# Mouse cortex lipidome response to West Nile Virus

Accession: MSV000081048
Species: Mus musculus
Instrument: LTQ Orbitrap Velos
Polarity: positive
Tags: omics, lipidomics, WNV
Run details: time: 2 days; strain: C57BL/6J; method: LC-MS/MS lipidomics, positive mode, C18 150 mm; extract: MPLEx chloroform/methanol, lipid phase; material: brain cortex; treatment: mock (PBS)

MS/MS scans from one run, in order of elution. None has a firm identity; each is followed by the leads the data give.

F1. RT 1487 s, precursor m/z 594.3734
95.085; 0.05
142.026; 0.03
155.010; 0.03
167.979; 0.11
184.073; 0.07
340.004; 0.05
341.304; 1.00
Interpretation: Ion formula probably C29H57NO9P+. Confidence 0.53.

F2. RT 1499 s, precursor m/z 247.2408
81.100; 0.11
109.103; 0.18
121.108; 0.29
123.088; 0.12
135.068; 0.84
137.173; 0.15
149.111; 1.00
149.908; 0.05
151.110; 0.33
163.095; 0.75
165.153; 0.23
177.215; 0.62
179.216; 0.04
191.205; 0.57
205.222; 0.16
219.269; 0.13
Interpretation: Ion formula C18H31+; adduct and structure open. This scan alone may not settle the call. Much of the strong signal is not assigned to this ion.

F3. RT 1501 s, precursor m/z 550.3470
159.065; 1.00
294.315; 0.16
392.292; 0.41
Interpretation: Tentatively CCCCCCCCCCCCC=COCC(COP(=O)(O)OCCNC(=O)CCCCC)OC(C)=O or a related isomer (C27H52NO8P, [M+H]+). Likely class: Glycerophospholipids. Confidence 0.51.

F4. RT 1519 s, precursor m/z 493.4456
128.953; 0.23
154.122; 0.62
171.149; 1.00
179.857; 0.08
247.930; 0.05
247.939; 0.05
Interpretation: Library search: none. Formula candidates: C29H57N4O2+ 0.17. Low-mass fragments fit 154.122 C9H16NO+.

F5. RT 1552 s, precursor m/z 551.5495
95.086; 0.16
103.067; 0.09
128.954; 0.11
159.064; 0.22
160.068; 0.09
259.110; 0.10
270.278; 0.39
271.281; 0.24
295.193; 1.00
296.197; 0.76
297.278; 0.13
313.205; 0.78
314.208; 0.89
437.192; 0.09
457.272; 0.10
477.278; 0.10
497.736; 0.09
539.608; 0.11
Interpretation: Ion formula probably C35H71N2O2+. This scan alone may not settle the call.

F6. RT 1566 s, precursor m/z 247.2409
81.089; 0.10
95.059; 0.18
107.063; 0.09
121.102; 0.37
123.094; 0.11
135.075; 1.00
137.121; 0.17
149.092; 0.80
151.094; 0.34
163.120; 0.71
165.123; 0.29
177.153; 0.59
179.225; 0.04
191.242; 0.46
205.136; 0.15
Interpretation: Ion formula C18H31+; adduct and structure open. This scan alone may not settle the call. Much of the strong signal is not assigned to this ion.

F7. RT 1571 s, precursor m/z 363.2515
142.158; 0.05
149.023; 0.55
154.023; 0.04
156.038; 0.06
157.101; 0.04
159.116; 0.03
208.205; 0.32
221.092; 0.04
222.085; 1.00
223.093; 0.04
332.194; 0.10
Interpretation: Ion formula C22H35O4+; adduct and structure open. This scan alone may not settle the call.

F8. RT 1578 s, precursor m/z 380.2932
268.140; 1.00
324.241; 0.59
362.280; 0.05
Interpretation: Ion formula C26H38NO+; adduct and structure open. This scan alone may not settle the call.

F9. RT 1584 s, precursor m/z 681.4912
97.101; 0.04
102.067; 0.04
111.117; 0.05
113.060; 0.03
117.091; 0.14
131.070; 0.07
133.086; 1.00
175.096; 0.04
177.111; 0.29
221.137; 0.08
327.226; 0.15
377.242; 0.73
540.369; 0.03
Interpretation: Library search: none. No formula scored well. Low-mass fragments fit 133.086 C6H13O3+, 131.070 C6H11O3+, 117.091 C6H13O2+. Possible markers: 133.086 (polyethylene glycol unit).

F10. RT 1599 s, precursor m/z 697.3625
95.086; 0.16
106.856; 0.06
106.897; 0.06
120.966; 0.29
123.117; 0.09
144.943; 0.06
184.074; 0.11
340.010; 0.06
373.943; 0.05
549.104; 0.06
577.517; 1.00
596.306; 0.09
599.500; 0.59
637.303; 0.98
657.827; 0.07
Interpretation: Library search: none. No formula scored well. Low-mass fragments fit 123.117 C9H15+, 95.086 C7H11+.

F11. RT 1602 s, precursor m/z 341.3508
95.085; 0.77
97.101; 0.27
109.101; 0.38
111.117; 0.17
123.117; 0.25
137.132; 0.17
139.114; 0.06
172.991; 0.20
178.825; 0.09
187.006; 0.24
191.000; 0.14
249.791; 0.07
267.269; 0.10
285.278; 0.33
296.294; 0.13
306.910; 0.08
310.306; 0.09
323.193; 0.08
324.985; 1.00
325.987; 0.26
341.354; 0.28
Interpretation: Ion formula probably C21H45N2O+. Confidence 0.66.
Ranked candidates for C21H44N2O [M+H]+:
N-[3-(dimethylamino)propyl]hexadecanamide, CCCCCCCCCCCCCCCC(=O)NCCCN(C)C 0.14
not listed 0.86

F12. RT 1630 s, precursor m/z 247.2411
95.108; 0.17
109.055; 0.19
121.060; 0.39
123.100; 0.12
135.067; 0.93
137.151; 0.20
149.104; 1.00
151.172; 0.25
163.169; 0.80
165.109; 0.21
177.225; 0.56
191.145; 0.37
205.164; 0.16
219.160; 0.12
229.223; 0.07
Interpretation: Ion formula C18H31+; adduct and structure open. This scan alone may not settle the call. Much of the strong signal is not assigned to this ion.

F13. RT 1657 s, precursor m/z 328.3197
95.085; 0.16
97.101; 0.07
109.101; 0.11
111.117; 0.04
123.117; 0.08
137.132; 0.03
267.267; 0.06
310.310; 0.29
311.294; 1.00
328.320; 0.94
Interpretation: [M+H]+ of C20H41NO2; probably NAE 18:0, CCCCCCCCCCCCCCCCCC(=O)NCCO or a near isomer. Likely class: Organonitrogen compounds. Confidence 0.70.
Ranked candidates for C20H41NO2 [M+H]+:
NAE 18:0, CCCCCCCCCCCCCCCCCC(=O)NCCO 0.70
not listed 0.30

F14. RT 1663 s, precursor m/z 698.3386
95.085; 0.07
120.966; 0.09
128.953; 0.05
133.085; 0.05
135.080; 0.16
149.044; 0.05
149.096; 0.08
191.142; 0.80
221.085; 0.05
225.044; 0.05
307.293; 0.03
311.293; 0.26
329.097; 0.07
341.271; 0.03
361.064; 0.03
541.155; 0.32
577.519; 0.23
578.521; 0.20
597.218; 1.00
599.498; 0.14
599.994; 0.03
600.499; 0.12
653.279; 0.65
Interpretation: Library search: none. No formula scored well. Low-mass fragments fit 149.096 C10H13O+, 95.085 C7H11+.

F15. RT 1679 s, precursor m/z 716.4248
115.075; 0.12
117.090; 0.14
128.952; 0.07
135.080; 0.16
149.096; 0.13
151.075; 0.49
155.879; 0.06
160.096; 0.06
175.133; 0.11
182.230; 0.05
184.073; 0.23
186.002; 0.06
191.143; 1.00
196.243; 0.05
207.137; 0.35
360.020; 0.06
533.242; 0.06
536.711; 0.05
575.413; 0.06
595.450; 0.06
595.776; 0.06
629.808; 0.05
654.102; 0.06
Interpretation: Ion formula probably C42H58N3O7+. Confidence 0.67.

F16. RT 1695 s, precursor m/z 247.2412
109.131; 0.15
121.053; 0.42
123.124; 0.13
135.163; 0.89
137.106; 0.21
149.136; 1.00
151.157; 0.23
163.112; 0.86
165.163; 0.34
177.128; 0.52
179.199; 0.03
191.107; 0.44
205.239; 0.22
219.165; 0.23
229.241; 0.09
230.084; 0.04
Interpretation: Ion formula C18H31+; adduct and structure open. This scan alone may not settle the call. Much of the strong signal is not assigned to this ion.
